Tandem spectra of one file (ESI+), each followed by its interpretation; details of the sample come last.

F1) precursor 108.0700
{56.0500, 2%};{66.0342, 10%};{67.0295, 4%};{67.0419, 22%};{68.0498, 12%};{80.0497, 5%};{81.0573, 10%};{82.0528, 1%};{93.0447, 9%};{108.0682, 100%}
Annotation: By mass alone: 93.0447 C5H5N2+, 80.0497 C5H6N+, 68.0498 C4H6N+, 67.0295 C3H3N2+, 66.0342 C4H4N+. No formula scored well. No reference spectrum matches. Elutes at 581 s.

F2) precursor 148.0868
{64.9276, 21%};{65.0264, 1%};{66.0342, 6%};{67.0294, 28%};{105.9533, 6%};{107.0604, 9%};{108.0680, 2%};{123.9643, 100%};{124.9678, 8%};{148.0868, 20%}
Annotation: Tentative composition C8H10N3+. Much of the strong signal is not assigned to this ion. Elutes at 589 s.

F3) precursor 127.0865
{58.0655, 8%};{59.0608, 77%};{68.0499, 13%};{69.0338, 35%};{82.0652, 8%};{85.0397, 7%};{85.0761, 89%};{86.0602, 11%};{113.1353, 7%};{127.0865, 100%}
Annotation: Likely formula C6H10N2O ([M+H]+, ion C6H11N2O+). Confidence 0.86. Elutes at 579 s.
Annotated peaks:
m/z 127.0865 C6H11N2O+ precursor
m/z 86.0602 C4H8NO+ (loss of C2H3N)
m/z 85.0761 C4H9N2+ (loss of C2H2O)
m/z 85.0397 C3H5N2O+ (loss of C3H6)
m/z 82.0652 C5H8N+ (loss of CH3NO)
m/z 69.0338 C4H5O+ (loss of C2H6N2)
m/z 68.0499 C4H6N+ (loss of C2H5NO)
m/z 59.0608 C2H7N2+ (loss of C4H4O)
m/z 58.0655 C3H8N+ (loss of C3H3NO)
Possible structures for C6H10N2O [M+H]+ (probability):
2,4-dimethyl-4,5-dihydro-1H-pyrimidin-6-one, CC1=NC(C)CC(=O)N1 (0.20)
2,5-dimethyl-4,5-dihydro-1H-pyrimidin-6-one, CC1=NCC(C)C(=O)N1 (0.07)
not listed (0.73)

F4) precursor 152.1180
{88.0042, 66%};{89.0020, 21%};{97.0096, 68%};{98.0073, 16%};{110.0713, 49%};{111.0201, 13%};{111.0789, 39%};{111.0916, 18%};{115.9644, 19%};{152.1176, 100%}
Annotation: Tentative composition C8H14N3+. Elutes at 602 s.

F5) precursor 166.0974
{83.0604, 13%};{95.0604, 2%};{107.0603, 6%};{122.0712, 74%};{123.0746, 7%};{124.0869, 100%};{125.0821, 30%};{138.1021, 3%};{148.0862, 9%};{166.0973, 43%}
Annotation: Likely formula C8H11N3O ([M+H]+, ion C8H12N3O+). Confidence 0.89. Elutes at 593 s.
Annotated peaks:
m/z 166.0973 C8H12N3O+ precursor
m/z 148.0862 C8H10N3+ (loss of H2O)
m/z 124.0869 C6H10N3+ (loss of C2H2O)
m/z 122.0712 C6H8N3+ (loss of C2H4O)
m/z 107.0603 C6H7N2+ (loss of C2H5NO)
m/z 83.0604 C4H7N2+ (loss of C4H5NO)
Possible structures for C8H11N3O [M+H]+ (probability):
N-[(2-methylpyrimidin-4-yl)methyl]acetamide, CC(=O)NCc1ccnc(C)n1 (0.05)
CC(=O)Cc1cnc(C)nc1N (in silico) (0.05)
Cc1ncc(CCC=O)c(N)n1 (in silico) (0.03)
not listed (0.87)

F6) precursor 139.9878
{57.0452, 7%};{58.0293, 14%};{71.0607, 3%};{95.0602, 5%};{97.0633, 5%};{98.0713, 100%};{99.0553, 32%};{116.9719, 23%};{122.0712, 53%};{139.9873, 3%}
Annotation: Reads as inorganic or metal-containing ion. This scan alone may not settle the call. Confidence 0.78. Elutes at 600 s.

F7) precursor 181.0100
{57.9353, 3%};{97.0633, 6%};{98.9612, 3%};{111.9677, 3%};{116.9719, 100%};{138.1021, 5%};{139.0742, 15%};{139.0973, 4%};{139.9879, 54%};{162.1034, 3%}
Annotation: Reads as inorganic or metal-containing ion. This scan alone may not settle the call. Confidence 0.78. Elutes at 578 s.

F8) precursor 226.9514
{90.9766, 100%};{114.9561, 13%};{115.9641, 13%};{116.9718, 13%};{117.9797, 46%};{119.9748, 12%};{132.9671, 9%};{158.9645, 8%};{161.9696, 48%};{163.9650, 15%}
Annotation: Reads as inorganic or metal-containing ion. Confidence 0.80. Elutes at 580 s.

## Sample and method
Organism: Homo sapiens
MS platform: Q Exactive
Preparation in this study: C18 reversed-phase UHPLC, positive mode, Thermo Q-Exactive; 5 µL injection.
This injection: time: waking; method: C18 reversed-phase, positive mode, Q Exactive
Data set: SEED - - part 1 Jan 2018
Accession: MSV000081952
